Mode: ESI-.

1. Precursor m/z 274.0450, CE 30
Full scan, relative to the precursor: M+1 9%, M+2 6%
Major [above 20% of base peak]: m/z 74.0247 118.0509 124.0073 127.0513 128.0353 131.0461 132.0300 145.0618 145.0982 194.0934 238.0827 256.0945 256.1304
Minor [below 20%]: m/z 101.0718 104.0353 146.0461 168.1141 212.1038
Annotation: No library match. Formula: undetermined. RT 0.8 min.

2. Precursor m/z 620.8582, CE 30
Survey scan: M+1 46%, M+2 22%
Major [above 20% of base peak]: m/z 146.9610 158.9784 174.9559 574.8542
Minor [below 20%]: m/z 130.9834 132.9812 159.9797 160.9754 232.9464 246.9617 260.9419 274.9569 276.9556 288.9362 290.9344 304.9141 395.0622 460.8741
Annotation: Reads as inorganic or metal-containing ion. Estimated probability 0.65. RT 0.7 min.

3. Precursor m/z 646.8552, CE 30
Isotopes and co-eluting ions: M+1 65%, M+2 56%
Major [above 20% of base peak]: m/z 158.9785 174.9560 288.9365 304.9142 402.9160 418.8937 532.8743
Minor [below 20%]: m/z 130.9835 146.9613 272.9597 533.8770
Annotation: Reads as inorganic or metal-containing ion. Estimated probability 0.65. RT 0.7 min.

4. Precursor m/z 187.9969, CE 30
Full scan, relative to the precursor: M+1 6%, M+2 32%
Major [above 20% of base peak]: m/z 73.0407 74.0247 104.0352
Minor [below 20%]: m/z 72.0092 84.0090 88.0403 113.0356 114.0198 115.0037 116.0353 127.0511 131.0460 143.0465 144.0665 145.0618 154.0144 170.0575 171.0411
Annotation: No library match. Formula: undetermined. RT 0.8 min.

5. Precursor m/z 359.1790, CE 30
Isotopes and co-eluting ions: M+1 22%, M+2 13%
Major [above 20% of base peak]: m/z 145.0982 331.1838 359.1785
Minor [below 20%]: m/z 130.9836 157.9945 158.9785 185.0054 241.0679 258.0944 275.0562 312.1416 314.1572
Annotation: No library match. Formula: undetermined. Precursor loses CO to 331.1838. RT 0.7 min.

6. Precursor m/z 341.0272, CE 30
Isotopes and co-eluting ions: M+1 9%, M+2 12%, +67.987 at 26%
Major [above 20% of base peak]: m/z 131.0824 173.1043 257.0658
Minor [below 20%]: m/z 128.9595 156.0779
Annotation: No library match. Formula: undetermined. RT 0.7 min.

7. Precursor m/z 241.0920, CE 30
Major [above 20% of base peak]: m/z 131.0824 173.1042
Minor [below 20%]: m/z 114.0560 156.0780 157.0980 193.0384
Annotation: Likely Arginine, NC(N)=NCCCC(N)C(=O)O (C6H14N4O2, [M-H+HCOONa]-). Another ion of the same compound would help confirm this. Estimated probability 0.86. The spectrum may be mixed. RT 0.7 min.
Peaks: 114.0560 C5H8NO2-; 131.0824 C5H11N2O2-; 156.0780 C6H10N3O2- (CH4NNaO2 lost); 157.0980 C7H13N2O2- (HN2NaO2 lost); 173.1042 C6H13N4O2- (CHNaO2 lost)

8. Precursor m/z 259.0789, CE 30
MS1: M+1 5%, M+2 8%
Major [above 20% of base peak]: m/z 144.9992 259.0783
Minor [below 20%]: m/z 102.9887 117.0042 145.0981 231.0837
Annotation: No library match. Formula: undetermined. Precursor loses CO to 231.0837. RT 0.7 min.

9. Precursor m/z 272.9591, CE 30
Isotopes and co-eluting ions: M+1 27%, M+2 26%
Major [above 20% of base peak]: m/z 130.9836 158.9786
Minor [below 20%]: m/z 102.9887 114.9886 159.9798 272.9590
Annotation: Reads as inorganic or metal-containing ion. Estimated probability 0.80. RT 0.7 min.

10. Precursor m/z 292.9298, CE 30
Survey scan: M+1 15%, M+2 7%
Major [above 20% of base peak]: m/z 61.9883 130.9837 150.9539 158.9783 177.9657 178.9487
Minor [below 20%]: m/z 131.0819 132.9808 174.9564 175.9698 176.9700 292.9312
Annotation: Reads as inorganic or metal-containing ion. Estimated probability 0.80. RT 0.7 min.

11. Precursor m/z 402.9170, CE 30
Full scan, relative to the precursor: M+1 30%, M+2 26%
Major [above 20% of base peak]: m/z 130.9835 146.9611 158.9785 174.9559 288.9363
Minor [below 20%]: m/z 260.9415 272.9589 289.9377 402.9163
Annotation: Reads as inorganic or metal-containing ion. Estimated probability 0.80. RT 0.7 min.

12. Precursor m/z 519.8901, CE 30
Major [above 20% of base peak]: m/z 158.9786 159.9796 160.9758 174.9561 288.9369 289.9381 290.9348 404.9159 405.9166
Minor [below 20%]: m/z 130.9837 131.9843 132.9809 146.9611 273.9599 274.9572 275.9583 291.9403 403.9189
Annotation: Reads as inorganic or metal-containing ion. Estimated probability 0.65. RT 0.7 min.

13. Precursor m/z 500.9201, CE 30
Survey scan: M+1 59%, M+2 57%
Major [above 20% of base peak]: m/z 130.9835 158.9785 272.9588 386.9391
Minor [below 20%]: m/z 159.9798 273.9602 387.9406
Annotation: Reads as inorganic or metal-containing ion. Estimated probability 0.80. RT 0.7 min.

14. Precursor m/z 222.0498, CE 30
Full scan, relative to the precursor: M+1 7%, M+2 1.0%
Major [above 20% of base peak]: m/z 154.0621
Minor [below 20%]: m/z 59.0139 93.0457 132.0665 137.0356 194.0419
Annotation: Likely histidine, NC(Cc1c[nH]cn1)C(=O)O (C6H9N3O2, [M-H+HCOONa]-). Another ion of the same compound would help confirm this. Estimated probability 0.81. RT 0.7 min.
Peaks: 59.0139 C2H3O2- acetate or sugar cross-ring ion; 93.0457 C5H5N2-; 137.0356 C6H5N2O2- (CH4NNaO2 lost); 154.0621 C6H8N3O2- (CHNaO2 lost)

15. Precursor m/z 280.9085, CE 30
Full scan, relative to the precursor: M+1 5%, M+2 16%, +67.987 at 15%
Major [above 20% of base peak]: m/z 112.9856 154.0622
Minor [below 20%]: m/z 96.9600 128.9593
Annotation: Reads as salt cluster ion (C4H2O6F3K2-). Estimated probability 0.94. RT 0.7 min.

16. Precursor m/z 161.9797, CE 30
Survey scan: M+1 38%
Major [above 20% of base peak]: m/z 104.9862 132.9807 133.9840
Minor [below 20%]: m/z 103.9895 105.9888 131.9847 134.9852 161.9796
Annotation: Reads as inorganic or metal-containing ion. Estimated probability 0.80. RT 0.7 min.

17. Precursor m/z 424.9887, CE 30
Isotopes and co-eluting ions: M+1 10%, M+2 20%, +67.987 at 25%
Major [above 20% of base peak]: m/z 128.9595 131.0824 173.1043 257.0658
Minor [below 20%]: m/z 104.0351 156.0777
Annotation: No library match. Formula: undetermined. RT 0.7 min.

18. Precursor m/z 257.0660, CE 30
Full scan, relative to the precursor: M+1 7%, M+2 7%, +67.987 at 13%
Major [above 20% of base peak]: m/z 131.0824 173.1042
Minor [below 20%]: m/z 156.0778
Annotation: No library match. Formula: undetermined. RT 0.7 min.

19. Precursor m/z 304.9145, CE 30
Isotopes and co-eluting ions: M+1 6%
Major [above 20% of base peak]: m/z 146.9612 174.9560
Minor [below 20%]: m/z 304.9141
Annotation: Reads as inorganic or metal-containing ion. Estimated probability 0.80. RT 0.7 min.

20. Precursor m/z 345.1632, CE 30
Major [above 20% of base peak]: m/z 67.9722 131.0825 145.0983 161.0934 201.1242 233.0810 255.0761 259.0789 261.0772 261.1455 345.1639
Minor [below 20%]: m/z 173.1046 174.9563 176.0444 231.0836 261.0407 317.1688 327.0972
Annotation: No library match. Formula: undetermined. The spectrum may be mixed. RT 0.7 min.

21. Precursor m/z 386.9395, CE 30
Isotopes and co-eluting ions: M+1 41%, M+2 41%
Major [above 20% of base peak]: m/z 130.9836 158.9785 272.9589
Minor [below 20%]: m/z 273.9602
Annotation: Reads as inorganic or metal-containing ion. Estimated probability 0.80. RT 0.7 min.

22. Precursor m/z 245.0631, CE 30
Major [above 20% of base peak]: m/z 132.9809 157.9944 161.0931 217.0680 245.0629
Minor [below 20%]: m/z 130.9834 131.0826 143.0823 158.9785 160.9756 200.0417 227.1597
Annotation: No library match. Formula: undetermined. Precursor loses CO to 217.0680. The spectrum may be mixed. RT 0.7 min.

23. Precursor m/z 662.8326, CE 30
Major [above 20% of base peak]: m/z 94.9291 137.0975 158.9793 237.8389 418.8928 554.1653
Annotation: Reads as inorganic or metal-containing ion. Estimated probability 0.65. RT 0.7 min.

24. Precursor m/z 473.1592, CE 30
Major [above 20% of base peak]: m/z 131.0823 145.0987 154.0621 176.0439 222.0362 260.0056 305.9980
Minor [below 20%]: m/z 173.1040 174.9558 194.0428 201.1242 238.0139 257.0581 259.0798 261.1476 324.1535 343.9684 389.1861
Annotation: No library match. Formula: undetermined. The spectrum may be mixed. RT 0.7 min.

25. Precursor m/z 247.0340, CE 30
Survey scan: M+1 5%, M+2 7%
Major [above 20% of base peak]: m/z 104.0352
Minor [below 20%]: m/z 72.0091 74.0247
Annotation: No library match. Ranked ion formulas (unconfirmed): C4H12N2O8P- 0.16. RT 0.8 min.

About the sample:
MS platform: Thermo Scientific Q Exactive Plus
Repository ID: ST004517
